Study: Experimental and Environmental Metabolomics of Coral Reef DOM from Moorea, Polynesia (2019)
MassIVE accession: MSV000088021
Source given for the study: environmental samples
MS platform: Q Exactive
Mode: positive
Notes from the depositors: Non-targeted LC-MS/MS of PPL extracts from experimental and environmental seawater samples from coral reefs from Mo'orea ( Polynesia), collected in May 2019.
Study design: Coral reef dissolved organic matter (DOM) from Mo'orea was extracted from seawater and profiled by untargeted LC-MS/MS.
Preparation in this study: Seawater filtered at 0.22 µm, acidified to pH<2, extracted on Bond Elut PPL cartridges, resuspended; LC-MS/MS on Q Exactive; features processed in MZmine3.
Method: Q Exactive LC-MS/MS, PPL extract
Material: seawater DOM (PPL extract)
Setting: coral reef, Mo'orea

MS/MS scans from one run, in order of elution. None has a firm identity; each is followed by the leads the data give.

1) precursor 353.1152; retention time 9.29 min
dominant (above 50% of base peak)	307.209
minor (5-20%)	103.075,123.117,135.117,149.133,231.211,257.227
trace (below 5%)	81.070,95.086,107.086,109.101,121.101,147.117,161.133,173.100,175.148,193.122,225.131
Ion formula probably C17H22O6P+. This scan alone may not settle the call. Much of the strong signal is not assigned to this ion.

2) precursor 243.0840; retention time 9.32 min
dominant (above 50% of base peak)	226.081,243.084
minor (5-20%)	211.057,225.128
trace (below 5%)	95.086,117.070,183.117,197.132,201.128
C15H15OS+; most likely C15H14OS as [M+H]+. No structure assigned. Confidence 0.90.
Chance of each structure for C15H14OS [M+H]+: 9,9-dimethylthioxanthene 10-oxide, CC1(C)c2ccccc2S(=O)c2ccccc21 (10%); 2,7-dimethyl-9H-thioxanthene 10-oxide, Cc1ccc2c(c1)Cc1cc(C)ccc1S2=O (7%); 2-ethyl-8-methyldibenzothiophene 5-oxide, CCc1ccc2c(c1)-c1cc(C)ccc1S2=O (4%); 1,2-dimethyl-9H-thioxanthene 10-oxide, Cc1ccc2c(c1C)Cc1ccccc1S2=O (4%); other (75%)
Peak formulas, by exact mass: 211.057: C14H11S+; 226.081: C15H14S+•; 243.084: C15H15OS+ (precursor)

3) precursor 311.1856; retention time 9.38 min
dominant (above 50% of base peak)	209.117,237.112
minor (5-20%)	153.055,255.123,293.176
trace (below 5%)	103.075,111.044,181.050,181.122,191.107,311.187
C17H27O5+; most likely C17H26O5 as [M+H]+. No structure assigned. Confidence 0.83.
Peak formulas, by exact mass: 153.055: C8H9O3+; 181.050: C9H9O4+; 191.107: C12H15O2+; 209.117: C12H17O3+; 237.112: C13H17O4+; 255.123: C13H19O5+; 293.176: C17H25O4+; 311.187: C17H27O5+ (precursor)

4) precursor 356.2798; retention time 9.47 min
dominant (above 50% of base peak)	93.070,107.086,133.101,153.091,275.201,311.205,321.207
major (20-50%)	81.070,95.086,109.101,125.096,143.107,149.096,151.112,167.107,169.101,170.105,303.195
C20H38NO4+; most likely C20H34O4 as [M+NH4]+. No structure assigned. Class: Prenol lipids. Confidence 0.96.
Peak formulas, by exact mass: 81.070: C6H9+; 93.070: C7H9+; 95.086: C7H11+; 107.086: C8H11+; 109.101: C8H13+; 125.096: C8H13O+; 143.107: C8H15O2+; 149.096: C10H13O+; 151.112: C10H15O+; 153.091: C9H13O2+; 167.107: C10H15O2+; 169.101: C13H13+; 275.201: C18H27O2+

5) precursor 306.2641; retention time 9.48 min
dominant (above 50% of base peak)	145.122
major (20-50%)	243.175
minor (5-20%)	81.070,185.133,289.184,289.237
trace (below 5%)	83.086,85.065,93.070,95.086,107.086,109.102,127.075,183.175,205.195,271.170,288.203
Ion formula probably C16H36NO4+. Confidence 0.89.
Peak formulas, by exact mass: 81.070: C6H9+; 95.086: C7H11+; 145.122: C8H17O2+; 289.237: C16H33O4+

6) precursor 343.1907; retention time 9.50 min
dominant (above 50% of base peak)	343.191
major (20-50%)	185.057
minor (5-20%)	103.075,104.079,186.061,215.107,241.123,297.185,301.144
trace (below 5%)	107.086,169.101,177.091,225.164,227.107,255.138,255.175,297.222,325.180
C21H27O4+; most likely C21H26O4 as [M+H]+. No structure assigned.

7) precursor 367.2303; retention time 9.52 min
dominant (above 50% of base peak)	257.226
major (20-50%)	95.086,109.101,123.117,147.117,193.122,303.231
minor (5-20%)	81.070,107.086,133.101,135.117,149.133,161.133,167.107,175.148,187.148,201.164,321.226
[M+H]+ of C21H34O3S; a weak lead is CS(=O)CC1CC23CCC1CC2C1(C)CCCC(C)(C(=O)O)C1CC3 or something close to it. Confidence 0.50.
Chance of each structure for C21H34O3S [M+H]+: CS(=O)CC1CC23CCC1CC2C1(C)CCCC(C)(C(=O)O)C1CC3 (26%); C=CC1(C)CC=C2C(CCC3C(C)(COS(C)(=O)=O)CCCC23C)C1 (4%); other (70%)
Peak formulas, by exact mass: 81.070: C6H9+; 95.086: C7H11+; 107.086: C8H11+; 109.101: C8H13+; 123.117: C9H15+; 135.117: C10H15+; 147.117: C11H15+; 149.133: C11H17+; 161.133: C12H17+; 167.107: C10H15O2+; 175.148: C13H19+; 187.148: C14H19+; 193.122: C12H17O2+; 201.164: C15H21+; 257.226: C19H29+; 303.231: C20H31O2+; 321.226: C20H33OS+

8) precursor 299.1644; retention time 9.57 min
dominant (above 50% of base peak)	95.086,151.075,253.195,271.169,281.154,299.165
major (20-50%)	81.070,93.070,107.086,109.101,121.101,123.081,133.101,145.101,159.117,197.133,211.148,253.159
Ion formula C19H23O3+; adduct and structure open. Confidence 1.00.
Peak formulas, by exact mass: 81.070: C6H9+; 93.070: C7H9+; 95.086: C7H11+; 107.086: C8H11+; 109.101: C8H13+; 121.101: C9H13+; 123.081: C8H11O+; 145.101: C11H13+; 151.075: C9H11O2+; 159.117: C12H15+; 197.133: C15H17+; 211.148: C16H19+; 253.159: C18H21O+; 271.169: C18H23O2+; 281.154: C19H21O2+; 299.165: C19H23O3+ (precursor)

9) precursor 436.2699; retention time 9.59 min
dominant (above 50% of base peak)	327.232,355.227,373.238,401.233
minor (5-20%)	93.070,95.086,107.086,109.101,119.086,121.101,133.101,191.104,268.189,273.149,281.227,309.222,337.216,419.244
[M+NH4]+ of C24H34O6; a weak lead is CC(C)C1=CC23CCC4C(C)(C(=O)O)CCCC4(C)C2CC1C(C(=O)O)C3C(=O)O or something close to it. Confidence 0.51.
Chance of each structure for C24H34O6 [M+NH4]+: CC(C)C1=CC23CCC4C(C)(C(=O)O)CCCC4(C)C2CC1C(C(=O)O)C3C(=O)O (36%); CC(C)C1=CC23CCC4C(C)(C(=O)O)CCCC4(C)C2CC1C(OC=O)C3C(=O)O (6%); CC(C)C12C=C3C(CC4C(C)(C(=O)O)CCCC4(C)C3CC1)C(C(=O)O)C2C(=O)O (4%); other (54%)
Peak formulas, by exact mass: 93.070: C7H9+; 95.086: C7H11+; 107.086: C8H11+; 109.101: C8H13+; 119.086: C9H11+; 121.101: C9H13+; 273.149: C17H21O3+; 281.227: C21H29+; 309.222: C22H29O+; 327.232: C22H31O2+; 337.216: C23H29O2+; 355.227: C23H31O3+; 373.238: C23H33O4+; 401.233: C24H33O5+; 419.244: C24H35O6+

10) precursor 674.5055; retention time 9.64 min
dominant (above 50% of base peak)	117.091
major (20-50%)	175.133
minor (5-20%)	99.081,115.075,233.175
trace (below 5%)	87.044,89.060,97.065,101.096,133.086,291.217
Likely PPG (11), CC(O)COC(C)COC(C)COC(C)COC(C)COC(C)COC(C)COC(C)COC(C)COC(C)COC(C)CO (C33H68O12, [M+NH4]+). Class: Organooxygen compounds. Confidence 0.71.
Chance of each structure for C33H68O12 [M+NH4]+: PPG (11), CC(O)COC(C)COC(C)COC(C)COC(C)COC(C)COC(C)COC(C)COC(C)COC(C)COC(C)CO (71%); other (29%)
Peak formulas, by exact mass: 89.060: C4H9O2+ from *COC(C)CO; 99.081: C6H11O+; 101.096: C6H13O+; 115.075: C6H11O2+; 117.091: C6H13O2+; 175.133: C9H19O3+; 233.175: C12H25O4+

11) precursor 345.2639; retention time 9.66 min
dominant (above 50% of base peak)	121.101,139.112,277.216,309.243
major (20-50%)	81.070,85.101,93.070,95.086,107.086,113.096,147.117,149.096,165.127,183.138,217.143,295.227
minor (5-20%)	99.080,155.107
A weak lead: FA 18:1;O3 methyl ester, C19H36O5, [M+H]+. Confidence 0.54.
Peak formulas, by exact mass: 81.070: C6H9+; 85.101: C6H13+; 93.070: C7H9+; 95.086: C7H11+; 99.080: C6H11O+; 107.086: C8H11+; 113.096: C7H13O+; 121.101: C9H13+; 139.112: C9H15O+; 147.117: C11H15+; 149.096: C10H13O+; 155.107: C9H15O2+; 165.127: C11H17O+; 183.138: C11H19O2+; 217.143: C11H21O4+; 277.216: C18H29O2+; 295.227: C18H31O3+; 309.243: C19H33O3+

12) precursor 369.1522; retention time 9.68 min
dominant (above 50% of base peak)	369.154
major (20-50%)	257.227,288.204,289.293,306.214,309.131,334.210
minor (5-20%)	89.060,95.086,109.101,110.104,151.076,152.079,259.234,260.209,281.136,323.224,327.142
Ion formula probably C16H26NaO8+.

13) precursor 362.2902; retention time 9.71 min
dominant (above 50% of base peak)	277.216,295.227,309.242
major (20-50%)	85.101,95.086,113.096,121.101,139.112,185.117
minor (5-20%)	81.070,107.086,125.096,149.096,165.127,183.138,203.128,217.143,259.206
A weak lead: FA 18:1;O3 methyl ester, C19H36O5, [M+NH4]+. Confidence 0.56.
Peak formulas, by exact mass: 81.070: C6H9+; 85.101: C6H13+; 95.086: C7H11+; 107.086: C8H11+; 113.096: C7H13O+; 121.101: C9H13+; 125.096: C8H13O+; 139.112: C9H15O+; 149.096: C10H13O+; 165.127: C11H17O+; 183.138: C11H19O2+; 185.117: C10H17O3+; 203.128: C10H19O4+; 217.143: C11H21O4+; 259.206: C18H27O+; 277.216: C18H29O2+; 295.227: C18H31O3+; 309.242: C19H33O3+

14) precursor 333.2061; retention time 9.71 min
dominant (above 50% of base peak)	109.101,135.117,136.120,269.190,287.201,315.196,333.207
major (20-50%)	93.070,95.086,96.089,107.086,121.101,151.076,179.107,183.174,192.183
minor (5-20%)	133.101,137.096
C20H29O4+; most likely C20H28O4 as [M+H]+. No structure assigned. Confidence 0.76.
Peak formulas, by exact mass: 93.070: C7H9+; 95.086: C7H11+; 107.086: C8H11+; 109.101: C8H13+; 121.101: C9H13+; 135.117: C10H15+; 137.096: C9H13O+; 151.076: C9H11O2+; 179.107: C11H15O2+; 183.174: C12H23O+; 269.190: C19H25O+; 287.201: C19H27O2+; 315.196: C20H27O3+; 333.207: C20H29O4+ (precursor)

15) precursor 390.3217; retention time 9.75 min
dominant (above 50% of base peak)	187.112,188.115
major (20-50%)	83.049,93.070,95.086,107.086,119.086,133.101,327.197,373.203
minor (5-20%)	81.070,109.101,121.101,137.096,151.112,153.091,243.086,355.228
C21H44NO5+; most likely C21H40O5 as [M+NH4]+. No structure assigned. This scan alone may not settle the call. Confidence 0.70.
Peak formulas, by exact mass: 81.070: C6H9+; 83.049: C5H7O+; 93.070: C7H9+; 95.086: C7H11+; 107.086: C8H11+; 109.101: C8H13+; 119.086: C9H11+; 121.101: C9H13+; 137.096: C9H13O+; 151.112: C10H15O+; 153.091: C9H13O2+; 187.112: C13H15O+
